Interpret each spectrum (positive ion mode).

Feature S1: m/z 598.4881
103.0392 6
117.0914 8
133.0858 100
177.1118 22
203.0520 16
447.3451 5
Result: By mass alone: 133.0858 C6H13O3+, 117.0914 C6H13O2+, 103.0392 C4H7O3+. Often a marker: 133.0858 (polyethylene glycol unit); isomers are possible. Eluted at 380 s.

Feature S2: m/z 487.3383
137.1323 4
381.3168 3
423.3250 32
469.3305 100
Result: No confident match or formula. Eluted at 379 s.

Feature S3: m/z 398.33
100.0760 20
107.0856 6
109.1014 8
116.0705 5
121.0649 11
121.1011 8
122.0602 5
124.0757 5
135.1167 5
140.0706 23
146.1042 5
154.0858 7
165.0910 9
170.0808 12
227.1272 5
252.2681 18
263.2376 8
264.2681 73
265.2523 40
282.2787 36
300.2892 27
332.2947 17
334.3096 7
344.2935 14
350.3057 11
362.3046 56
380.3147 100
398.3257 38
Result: By mass alone: 140.0706 C7H10NO2+, 124.0757 C7H10NO+, 121.0649 C8H9O+, 109.1014 C8H13+, 107.0856 C8H11+, 100.0760 C5H10NO+. Eluted at 382 s.

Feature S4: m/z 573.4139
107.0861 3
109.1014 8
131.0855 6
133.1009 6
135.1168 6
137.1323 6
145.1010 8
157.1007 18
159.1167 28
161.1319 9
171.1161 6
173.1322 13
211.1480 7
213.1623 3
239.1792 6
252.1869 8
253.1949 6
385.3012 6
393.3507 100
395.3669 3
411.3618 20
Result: By mass alone: 173.1322 C13H17+, 171.1161 C13H15+, 161.1319 C12H17+, 159.1167 C12H15+, 157.1007 C12H13+, 145.1010 C11H13+, 137.1323 C10H17+, 135.1168 C10H15+, 133.1009 C10H13+, 131.0855 C10H11+, 109.1014 C8H13+. Eluted at 395 s.

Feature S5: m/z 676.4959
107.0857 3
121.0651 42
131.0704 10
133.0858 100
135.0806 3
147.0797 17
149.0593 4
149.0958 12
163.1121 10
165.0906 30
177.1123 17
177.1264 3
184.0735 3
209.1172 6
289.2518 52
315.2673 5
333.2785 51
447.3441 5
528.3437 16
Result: By mass alone: 163.1121 C11H15O+, 149.0958 C10H13O+, 133.0858 C6H13O3+, 131.0704 C6H11O3+, 121.0651 C8H9O+. Often a marker: 133.0858 (polyethylene glycol unit); isomers are possible. Eluted at 389 s.

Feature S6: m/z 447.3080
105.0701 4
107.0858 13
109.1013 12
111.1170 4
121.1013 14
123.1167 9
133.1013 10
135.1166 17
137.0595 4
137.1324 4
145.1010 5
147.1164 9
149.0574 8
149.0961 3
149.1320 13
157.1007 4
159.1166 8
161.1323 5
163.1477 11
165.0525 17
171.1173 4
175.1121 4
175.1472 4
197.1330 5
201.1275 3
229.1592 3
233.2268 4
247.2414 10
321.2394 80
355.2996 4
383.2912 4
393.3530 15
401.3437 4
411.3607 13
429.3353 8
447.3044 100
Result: By mass alone: 171.1173 C13H15+, 163.1477 C12H19+, 161.1323 C12H17+, 159.1166 C12H15+, 157.1007 C12H13+, 149.1320 C11H17+, 147.1164 C11H15+, 145.1010 C11H13+, 135.1166 C10H15+, 133.1013 C10H13+, 123.1167 C9H15+, 111.1170 C8H15+, 109.1013 C8H13+, 107.0858 C8H11+, 105.0701 C8H9+. Eluted at 398 s.

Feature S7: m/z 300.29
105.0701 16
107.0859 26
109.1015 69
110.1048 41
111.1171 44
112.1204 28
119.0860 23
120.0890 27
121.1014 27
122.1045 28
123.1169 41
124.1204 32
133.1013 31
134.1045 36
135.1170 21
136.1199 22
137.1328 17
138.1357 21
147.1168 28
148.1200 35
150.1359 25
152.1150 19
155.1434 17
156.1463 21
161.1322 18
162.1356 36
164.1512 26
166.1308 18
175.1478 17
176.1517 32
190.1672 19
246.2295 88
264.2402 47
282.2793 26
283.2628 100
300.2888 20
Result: By mass alone: 155.1434 C10H19O+, 111.1171 C8H15+. Eluted at 367 s.

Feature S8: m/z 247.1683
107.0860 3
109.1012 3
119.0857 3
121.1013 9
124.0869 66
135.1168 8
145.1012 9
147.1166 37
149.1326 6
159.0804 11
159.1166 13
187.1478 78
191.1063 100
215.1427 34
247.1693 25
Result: The ion at 124.0869 would be the monomer if this is a proton-bound dimer. By mass alone: 159.1166 C12H15+, 149.1326 C11H17+, 147.1166 C11H15+, 145.1012 C11H13+, 135.1168 C10H15+, 124.0869 C6H10N3+. Eluted at 399 s.

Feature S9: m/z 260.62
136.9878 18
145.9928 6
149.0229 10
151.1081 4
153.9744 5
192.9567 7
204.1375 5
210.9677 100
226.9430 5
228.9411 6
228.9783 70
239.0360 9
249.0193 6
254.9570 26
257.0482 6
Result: Likely inorganic or metal-containing ion. Eluted at 367 s.

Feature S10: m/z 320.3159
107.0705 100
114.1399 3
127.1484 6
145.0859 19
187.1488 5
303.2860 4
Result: By mass alone: 107.0705 C4H11O3+. Eluted at 377 s.

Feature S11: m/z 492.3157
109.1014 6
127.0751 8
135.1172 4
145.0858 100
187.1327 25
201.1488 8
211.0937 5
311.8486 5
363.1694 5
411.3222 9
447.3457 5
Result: By mass alone: 145.0858 C7H13O3+, 127.0751 C7H11O2+, 109.1014 C8H13+. Eluted at 406 s.

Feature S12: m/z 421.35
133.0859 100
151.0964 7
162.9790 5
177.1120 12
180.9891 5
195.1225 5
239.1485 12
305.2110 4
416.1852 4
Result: By mass alone: 133.0859 C6H13O3+. Often a marker: 133.0859 (polyethylene glycol unit); isomers are possible. Eluted at 368 s.

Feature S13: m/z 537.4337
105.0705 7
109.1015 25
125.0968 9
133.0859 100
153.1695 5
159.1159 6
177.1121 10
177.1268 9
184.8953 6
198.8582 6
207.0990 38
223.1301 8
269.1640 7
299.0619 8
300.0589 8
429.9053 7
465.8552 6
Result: By mass alone: 133.0859 C6H13O3+, 109.1015 C8H13+, 105.0705 C8H9+. Often a marker: 133.0859 (polyethylene glycol unit); isomers are possible. Eluted at 385 s.

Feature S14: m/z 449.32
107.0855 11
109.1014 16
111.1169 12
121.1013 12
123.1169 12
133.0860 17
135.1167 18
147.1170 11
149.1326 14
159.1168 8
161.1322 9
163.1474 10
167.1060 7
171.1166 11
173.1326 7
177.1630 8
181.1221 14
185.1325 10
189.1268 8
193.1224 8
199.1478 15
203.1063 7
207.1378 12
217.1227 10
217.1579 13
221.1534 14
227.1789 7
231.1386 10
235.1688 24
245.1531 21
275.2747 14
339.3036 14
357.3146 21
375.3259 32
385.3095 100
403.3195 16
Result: By mass alone: 173.1326 C13H17+, 171.1166 C13H15+, 163.1474 C12H19+, 161.1322 C12H17+, 159.1168 C12H15+, 149.1326 C11H17+, 147.1170 C11H15+, 135.1167 C10H15+, 133.0860 C6H13O3+, 123.1169 C9H15+, 111.1169 C8H15+, 109.1014 C8H13+, 107.0855 C8H11+. Often a marker: 133.0860 (polyethylene glycol unit); isomers are possible. Eluted at 363 s.

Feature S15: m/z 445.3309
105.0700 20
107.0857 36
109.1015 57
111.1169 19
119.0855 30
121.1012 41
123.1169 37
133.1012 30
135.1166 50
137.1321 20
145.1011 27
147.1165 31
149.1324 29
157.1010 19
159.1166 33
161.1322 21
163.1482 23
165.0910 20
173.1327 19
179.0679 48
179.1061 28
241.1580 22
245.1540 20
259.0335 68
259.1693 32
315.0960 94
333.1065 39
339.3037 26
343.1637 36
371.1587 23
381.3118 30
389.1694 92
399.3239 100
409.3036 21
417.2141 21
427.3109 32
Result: By mass alone: 173.1327 C13H17+, 163.1482 C12H19+, 161.1322 C12H17+, 159.1166 C12H15+, 157.1010 C12H13+, 149.1324 C11H17+, 147.1165 C11H15+, 145.1011 C11H13+, 137.1321 C10H17+, 135.1166 C10H15+, 133.1012 C10H13+, 123.1169 C9H15+, 119.0855 C9H11+, 111.1169 C8H15+, 109.1015 C8H13+, 107.0857 C8H11+, 105.0700 C8H9+. Eluted at 372 s.

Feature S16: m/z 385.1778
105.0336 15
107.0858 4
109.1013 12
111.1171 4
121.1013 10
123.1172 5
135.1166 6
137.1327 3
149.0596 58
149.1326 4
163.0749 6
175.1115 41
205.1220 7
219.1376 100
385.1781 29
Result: By mass alone: 135.1166 C10H15+, 123.1172 C9H15+, 109.1013 C8H13+. Eluted at 380 s.

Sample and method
Listed for the study as a whole: Homo sapiens, Felis catus
MS platform: qExactive
This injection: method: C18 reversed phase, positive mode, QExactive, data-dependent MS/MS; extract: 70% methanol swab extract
Study: Fermentation Festival Samples GNPS
Accession: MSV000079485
